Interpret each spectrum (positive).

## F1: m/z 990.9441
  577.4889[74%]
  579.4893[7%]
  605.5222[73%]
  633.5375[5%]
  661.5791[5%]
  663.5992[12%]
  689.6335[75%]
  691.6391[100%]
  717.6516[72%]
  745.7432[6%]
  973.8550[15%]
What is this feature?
Ion formula C63H124NO6+; adduct and structure open. Much of the strong signal is not assigned to this ion. tR 30.5 min.

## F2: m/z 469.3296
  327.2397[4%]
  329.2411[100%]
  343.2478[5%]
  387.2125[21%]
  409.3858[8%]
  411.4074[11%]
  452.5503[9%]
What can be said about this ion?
Best ion formula, uncertain: C28H46NaO4+. This scan alone may not settle the call. Much of the strong signal is not assigned to this ion. tR 30.5 min.

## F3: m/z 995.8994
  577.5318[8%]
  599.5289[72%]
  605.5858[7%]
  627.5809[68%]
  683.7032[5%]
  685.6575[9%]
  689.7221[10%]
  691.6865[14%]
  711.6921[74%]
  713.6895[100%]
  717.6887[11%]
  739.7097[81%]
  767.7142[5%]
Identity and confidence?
Best ion formula, uncertain: C65H119O6+. This scan alone may not settle the call. tR 30.5 min.

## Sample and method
Sample origin: Homo sapiens
Mass spectrometer: LTQ Orbitrap Velos
Material: cells
Time: 48 h
Strain: HEK293T
Treatment: viral protein orf9c plasmid
Title: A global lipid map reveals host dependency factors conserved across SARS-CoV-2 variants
